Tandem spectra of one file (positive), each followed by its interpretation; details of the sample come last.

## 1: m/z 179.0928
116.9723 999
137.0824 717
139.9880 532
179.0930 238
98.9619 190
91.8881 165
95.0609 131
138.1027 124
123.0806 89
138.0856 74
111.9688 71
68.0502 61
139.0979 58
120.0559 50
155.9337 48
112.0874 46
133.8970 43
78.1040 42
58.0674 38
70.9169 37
The ion is C8H11N4O+. This scan alone may not settle the call. Some main peaks are unassigned, so the spectrum may be mixed. tR 443 s.

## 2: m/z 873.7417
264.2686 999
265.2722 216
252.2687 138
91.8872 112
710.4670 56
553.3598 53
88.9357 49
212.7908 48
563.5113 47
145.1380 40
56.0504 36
A weak lead: HexCer 44:2;O3, C50H95NO9, [M+NH4]+. The selected precursor is its M+2 isotope peak. tR 468 s.

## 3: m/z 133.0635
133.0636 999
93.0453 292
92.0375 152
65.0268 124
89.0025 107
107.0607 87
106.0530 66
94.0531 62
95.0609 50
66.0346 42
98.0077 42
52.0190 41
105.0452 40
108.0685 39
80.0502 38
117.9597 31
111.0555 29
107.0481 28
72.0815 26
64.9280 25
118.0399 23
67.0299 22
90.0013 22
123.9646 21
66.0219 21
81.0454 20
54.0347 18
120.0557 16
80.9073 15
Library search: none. Formula: undetermined. Precursor loses HCN to 106.0530. tR 450 s.

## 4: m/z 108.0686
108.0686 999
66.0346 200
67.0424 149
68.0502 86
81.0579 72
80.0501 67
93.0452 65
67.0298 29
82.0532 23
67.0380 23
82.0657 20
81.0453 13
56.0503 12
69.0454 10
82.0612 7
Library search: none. Formula: undetermined. Precursor loses HCN to 81.0579. tR 451 s.

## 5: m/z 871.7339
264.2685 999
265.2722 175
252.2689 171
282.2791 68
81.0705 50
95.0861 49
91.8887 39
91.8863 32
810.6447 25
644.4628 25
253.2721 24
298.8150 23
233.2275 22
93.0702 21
Main product ions: 282.2791 C18H36NO+, 264.2685 C18H34N+, 252.2689 C17H34N+. Ion formula probably C50H99N2O9+. tR 446 s.

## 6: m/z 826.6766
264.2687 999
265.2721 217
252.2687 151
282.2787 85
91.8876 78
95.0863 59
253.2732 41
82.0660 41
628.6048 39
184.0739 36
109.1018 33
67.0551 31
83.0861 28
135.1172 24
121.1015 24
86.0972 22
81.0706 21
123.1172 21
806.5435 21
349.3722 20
Peaks explained: 264.2687 C18H34N+, 252.2687 C17H34N+. Probably HexCer 42:2;O3, C48H91NO9, as [M+H]+. tR 443 s.

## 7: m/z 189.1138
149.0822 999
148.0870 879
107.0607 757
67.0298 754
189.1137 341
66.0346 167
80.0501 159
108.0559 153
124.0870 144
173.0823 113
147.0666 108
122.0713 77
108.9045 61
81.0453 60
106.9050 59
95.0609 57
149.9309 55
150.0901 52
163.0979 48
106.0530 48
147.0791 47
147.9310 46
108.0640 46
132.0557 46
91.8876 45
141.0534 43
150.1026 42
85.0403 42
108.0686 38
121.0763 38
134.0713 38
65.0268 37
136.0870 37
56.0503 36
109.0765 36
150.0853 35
Main product ions: 149.0822 C7H9N4+, 148.0870 C8H10N3+, 107.0607 C6H7N2+, 80.0501 C5H6N+, 67.0298 C3H3N2+, 66.0346 C4H4N+. Ion formula probably C10H13N4+. tR 459 s.

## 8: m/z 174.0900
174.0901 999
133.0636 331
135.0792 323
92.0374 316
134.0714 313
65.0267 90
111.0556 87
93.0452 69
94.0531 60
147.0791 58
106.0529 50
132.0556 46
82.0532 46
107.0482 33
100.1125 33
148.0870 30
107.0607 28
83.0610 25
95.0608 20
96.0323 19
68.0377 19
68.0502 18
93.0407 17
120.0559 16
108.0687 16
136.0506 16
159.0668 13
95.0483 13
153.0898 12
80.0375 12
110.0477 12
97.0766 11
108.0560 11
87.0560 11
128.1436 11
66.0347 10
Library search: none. Formula: undetermined. Precursor loses HCN to 147.0791. tR 448 s.

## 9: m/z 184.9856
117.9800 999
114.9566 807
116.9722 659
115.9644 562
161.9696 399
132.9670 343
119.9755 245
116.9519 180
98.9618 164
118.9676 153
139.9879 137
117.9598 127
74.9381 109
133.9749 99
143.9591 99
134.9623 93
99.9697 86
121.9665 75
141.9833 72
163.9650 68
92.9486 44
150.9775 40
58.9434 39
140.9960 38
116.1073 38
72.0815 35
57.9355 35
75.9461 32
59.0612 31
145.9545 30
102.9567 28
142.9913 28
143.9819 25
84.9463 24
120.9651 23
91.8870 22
Reads as inorganic or metal-containing ion. tR 444 s.

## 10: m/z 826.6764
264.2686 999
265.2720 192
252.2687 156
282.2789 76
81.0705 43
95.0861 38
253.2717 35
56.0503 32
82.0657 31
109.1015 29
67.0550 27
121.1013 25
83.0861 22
Fragment formulas: 282.2789 C18H36NO+, 264.2686 C18H34N+, 252.2687 C17H34N+, 81.0705 C6H9+. Probably HexCer 42:2;O3, C48H91NO9, as [M+H]+. tR 454 s.

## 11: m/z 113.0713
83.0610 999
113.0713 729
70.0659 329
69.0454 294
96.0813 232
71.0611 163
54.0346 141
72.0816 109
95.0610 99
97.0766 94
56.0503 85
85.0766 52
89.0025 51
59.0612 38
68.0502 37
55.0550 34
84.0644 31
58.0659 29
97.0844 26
Main product ions: 83.0610 C4H7N2+, 71.0611 C3H7N2+, 70.0659 C4H8N+, 69.0454 C3H5N2+. Ion C5H9N2O+, likely [M+H]+ of C5H8N2O; structure open. tR 444 s.

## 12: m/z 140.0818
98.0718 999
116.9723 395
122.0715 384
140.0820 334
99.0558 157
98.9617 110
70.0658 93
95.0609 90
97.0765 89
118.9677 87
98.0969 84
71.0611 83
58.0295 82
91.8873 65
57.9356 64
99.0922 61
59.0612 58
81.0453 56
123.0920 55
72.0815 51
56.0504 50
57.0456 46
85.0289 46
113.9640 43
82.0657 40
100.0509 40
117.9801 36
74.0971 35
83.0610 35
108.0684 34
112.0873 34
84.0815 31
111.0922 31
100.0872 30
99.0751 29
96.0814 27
Assigned ions: 122.0715 C6H8N3+, 99.0558 C4H7N2O+, 98.0718 C4H8N3+. Ion C6H10N3O+, likely [M+H]+ of C6H9N3O; structure open. tR 448 s.

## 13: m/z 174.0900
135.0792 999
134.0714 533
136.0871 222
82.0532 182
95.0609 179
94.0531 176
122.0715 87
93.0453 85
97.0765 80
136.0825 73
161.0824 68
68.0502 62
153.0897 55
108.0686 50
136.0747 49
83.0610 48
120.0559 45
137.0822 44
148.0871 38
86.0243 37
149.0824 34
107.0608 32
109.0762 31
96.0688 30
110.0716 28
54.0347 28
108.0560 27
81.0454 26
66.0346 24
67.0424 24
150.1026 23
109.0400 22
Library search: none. Formula: undetermined. tR 463 s.

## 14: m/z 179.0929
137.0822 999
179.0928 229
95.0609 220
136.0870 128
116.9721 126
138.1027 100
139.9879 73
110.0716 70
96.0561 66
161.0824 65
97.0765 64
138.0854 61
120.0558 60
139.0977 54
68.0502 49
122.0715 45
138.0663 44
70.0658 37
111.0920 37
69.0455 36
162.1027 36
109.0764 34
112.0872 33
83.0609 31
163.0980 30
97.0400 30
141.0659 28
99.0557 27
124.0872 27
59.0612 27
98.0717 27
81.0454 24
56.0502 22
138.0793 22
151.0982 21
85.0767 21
Assigned ions: 137.0822 C6H9N4+, 136.0870 C7H10N3+, 110.0716 C5H8N3+, 95.0609 C5H7N2+. Ion C8H11N4O+, likely [M+H]+ of C8H10N4O; structure open. tR 454 s.

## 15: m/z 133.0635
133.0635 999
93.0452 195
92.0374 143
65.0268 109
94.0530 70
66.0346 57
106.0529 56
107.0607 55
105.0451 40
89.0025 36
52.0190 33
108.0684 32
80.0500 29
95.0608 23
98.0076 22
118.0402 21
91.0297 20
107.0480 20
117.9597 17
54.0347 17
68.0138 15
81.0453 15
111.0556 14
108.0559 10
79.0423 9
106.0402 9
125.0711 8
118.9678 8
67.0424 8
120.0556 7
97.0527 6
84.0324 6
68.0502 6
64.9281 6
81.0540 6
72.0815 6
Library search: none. Formula: undetermined. Precursor loses HCN to 106.0529. tR 461 s.

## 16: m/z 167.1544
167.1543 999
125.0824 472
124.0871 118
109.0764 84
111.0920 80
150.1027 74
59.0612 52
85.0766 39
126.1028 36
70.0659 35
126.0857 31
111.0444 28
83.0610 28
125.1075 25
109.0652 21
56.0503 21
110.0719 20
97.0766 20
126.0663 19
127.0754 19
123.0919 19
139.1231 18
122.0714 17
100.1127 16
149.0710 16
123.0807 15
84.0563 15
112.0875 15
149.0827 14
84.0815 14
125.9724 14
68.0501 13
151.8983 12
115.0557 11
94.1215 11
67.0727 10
Ion formula probably C10H19N2+. This scan alone may not settle the call. tR 444 s.

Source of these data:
Acquired on: Q Exactive
Study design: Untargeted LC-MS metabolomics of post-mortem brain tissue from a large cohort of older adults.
Run type: blank
Data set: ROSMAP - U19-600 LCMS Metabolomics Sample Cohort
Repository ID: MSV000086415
